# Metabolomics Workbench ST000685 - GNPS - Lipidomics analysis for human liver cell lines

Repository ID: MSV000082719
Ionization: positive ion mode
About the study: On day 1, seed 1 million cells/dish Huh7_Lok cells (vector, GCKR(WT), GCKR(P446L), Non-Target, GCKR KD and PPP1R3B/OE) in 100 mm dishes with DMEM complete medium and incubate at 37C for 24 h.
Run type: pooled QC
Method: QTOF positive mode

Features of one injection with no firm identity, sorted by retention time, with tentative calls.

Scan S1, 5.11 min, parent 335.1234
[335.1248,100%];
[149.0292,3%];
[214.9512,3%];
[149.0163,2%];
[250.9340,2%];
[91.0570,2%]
Ion formula probably C19H20NaO4+. This scan alone may not settle the call.

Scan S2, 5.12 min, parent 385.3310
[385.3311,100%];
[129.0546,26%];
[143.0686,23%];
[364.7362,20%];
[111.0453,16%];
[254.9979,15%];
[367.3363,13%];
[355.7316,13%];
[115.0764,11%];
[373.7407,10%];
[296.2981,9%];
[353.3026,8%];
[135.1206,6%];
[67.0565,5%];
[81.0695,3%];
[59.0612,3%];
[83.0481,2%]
Ion formula probably C23H45O4+.

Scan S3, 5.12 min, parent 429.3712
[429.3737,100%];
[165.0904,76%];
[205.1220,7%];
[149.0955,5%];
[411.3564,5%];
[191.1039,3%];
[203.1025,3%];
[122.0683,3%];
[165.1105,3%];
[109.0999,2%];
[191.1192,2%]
Candidate ion formulas, none certain: C29H49O2+, score 0.58; C24H49N2O4+, score 0.09. If C29H49O2+: assigned ions: 205.1220 C13H17O2+, 165.0904 C10H13O2+, 149.0955 C10H13O+. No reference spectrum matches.

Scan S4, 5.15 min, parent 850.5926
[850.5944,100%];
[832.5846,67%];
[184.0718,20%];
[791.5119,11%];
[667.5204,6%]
Probably PC 40:6;O, C48H84NO9P, as [M+H]+.
Assigned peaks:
- 850.5944: C48H85NO9P+ precursor
- 832.5846: C48H83NO8P+ (H2O lost)
- 667.5204: C43H72O3P+
- 184.0718: C5H15NO4P+

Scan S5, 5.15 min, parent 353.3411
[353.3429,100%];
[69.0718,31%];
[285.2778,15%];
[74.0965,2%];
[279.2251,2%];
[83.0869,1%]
Neutral losses: C5H8 to 285.2778. Fragments with one fitting formula: 74.0965 C4H12N+. No formula scored well. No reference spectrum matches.

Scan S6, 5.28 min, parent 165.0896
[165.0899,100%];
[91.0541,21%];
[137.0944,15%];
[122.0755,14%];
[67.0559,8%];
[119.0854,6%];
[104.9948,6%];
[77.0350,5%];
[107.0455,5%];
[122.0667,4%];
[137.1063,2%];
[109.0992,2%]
Neutral losses: CO to 137.0944. Fragments with one fitting formula: 119.0854 C9H11+, 91.0541 C7H7+. No formula scored well. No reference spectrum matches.

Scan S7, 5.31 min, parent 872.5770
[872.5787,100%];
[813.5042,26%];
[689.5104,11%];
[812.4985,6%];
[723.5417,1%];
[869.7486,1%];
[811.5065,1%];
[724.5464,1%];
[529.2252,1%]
Probably PC 40:6;O, C48H84NO9P, as [M+Na]+.
Assigned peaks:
- 872.5787: C48H84NNaO9P+ precursor
- 813.5042: C45H75NaO9P+ (C3H9N lost)

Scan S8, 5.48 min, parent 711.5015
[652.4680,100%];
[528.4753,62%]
Candidate ion formulas, none certain: C37H73N2NaO7P+, score 0.14. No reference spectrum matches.

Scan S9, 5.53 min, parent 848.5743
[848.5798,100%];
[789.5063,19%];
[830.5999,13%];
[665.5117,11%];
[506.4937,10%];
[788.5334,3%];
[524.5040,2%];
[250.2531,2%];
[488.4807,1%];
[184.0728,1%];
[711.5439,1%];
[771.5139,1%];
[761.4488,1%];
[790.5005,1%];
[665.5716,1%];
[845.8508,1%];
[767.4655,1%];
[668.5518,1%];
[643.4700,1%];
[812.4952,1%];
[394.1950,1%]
Probably PC 38:4;O, C46H84NO9P, as [M+Na]+.
Assigned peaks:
- 848.5798: C46H84NNaO9P+ precursor
- 790.5005: C42H74NNaO9P+ (C4H10 lost)
- 789.5063: C43H75NaO9P+ (C3H9N lost)
- 788.5334: C44H78NaO8P+•
- 524.5040: C33H66NO3+
- 506.4937: C33H64NO2+
- 250.2531: C17H32N+

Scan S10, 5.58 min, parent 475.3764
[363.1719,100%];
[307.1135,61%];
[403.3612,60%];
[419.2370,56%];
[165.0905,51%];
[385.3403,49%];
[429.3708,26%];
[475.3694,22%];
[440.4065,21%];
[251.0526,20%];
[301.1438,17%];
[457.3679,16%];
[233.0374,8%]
Ion formula probably C28H52NaO4+. Another ion of the same compound would help confirm this.

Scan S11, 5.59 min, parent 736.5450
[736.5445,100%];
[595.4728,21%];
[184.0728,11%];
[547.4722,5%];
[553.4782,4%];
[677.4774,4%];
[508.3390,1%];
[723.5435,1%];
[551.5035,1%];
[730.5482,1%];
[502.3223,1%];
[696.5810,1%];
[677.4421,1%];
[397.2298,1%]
Candidate ion formulas, none certain: C39H79NO9P+, score 0.21. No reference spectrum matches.

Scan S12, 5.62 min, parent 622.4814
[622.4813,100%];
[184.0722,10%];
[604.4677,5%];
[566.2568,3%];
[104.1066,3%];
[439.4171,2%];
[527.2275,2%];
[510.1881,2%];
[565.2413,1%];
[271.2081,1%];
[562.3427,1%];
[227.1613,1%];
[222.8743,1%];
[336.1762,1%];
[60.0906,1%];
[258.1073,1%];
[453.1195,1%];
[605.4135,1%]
Neutral losses: H2O to 604.4677. Fragments with one fitting formula: 104.1066 C5H14NO+. No formula scored well. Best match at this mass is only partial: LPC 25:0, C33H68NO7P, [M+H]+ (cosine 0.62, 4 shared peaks).

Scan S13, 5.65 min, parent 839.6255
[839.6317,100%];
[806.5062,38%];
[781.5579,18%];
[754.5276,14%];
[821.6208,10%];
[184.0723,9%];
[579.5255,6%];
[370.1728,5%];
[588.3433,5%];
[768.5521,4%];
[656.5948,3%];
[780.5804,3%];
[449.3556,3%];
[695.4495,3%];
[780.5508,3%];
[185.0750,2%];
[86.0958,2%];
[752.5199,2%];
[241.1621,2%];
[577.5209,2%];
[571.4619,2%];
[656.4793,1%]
Ion formula probably C47H88N2O8P+.

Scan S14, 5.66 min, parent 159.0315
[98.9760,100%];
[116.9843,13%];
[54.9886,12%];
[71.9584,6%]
Reads as inorganic or metal-containing ion.

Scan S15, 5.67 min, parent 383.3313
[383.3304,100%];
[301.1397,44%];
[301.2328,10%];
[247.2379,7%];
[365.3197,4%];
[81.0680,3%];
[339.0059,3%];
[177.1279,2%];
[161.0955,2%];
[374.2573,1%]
Ion formula probably C27H43O+. This spectrum alone may not be enough to confirm it.

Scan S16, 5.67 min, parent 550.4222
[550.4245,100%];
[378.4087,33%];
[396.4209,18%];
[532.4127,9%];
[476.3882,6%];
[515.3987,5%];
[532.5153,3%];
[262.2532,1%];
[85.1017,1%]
Ion C29H61NO6P+, likely [M+H]+ of C29H60NO6P; structure open.
Assigned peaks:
- 550.4245: C29H61NO6P+ precursor
- 532.4127: C29H59NO5P+ (H2O lost)
- 476.3882: C26H55NO4P+ (C3H6O2 lost)
- 396.4209: C26H54NO+
- 378.4087: C26H52N+

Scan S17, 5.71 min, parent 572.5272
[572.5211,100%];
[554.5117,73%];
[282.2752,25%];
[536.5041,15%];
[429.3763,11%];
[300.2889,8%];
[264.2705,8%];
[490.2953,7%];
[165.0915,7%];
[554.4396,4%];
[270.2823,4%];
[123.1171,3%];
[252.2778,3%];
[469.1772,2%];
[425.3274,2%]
Neutral losses: 2 H2O to 536.5041. Fragments with one fitting formula: 165.0915 C10H13O2+. No formula scored well. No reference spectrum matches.

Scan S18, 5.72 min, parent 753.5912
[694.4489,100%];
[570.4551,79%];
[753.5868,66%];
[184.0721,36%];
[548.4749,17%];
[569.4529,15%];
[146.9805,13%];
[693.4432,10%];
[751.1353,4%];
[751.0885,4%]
Ion formula probably C43H82N2O6P+.

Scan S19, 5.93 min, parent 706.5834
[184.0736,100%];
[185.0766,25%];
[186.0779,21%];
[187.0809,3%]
Candidate ion formulas, none certain: C38H81N3O6P+, score 0.28. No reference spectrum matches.

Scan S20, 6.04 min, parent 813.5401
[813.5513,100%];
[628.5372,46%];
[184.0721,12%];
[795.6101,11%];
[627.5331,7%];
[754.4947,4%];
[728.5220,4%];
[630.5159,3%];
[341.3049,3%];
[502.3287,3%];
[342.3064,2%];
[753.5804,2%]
Tentatively the lipid PS 37:5 (C43H74NO10P, [M+NH4]+).
Assigned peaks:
- 728.5220: C40H75NO8P+ (C3H3NO2 lost)
- 502.3287: C26H49NO6P+
- 341.3049: C21H41O3+
- 184.0721: C5H15NO4P+

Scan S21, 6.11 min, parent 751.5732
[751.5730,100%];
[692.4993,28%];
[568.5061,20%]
Ion C41H81N2NaO6P+, likely [M+Na]+ of C41H81N2O6P; structure open.
Assigned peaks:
- 751.5730: C41H81N2NaO6P+ precursor
- 692.4993: C38H72NNaO6P+ (C3H9N lost)

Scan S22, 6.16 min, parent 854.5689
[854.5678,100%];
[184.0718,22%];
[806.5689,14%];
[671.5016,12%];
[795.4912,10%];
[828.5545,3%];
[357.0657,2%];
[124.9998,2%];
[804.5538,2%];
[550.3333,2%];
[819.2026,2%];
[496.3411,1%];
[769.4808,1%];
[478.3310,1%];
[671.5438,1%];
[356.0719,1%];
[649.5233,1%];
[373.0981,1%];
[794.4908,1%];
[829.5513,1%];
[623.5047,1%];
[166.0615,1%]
Probably PC 42:10, C50H80NO8P, as [M+H]+.
Assigned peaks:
- 854.5678: C50H81NO8P+ precursor
- 828.5545: C48H79NO8P+ (C2H2 lost)
- 804.5538: C46H79NO8P+ (C4H2 lost)
- 795.4912: C47H72O8P+ (C3H9N lost)
- 769.4808: C45H70O8P+ (C5H11N lost)
- 357.0657: C22H14O3P+
- 184.0718: C5H15NO4P+
- 124.9998: C2H6O4P+
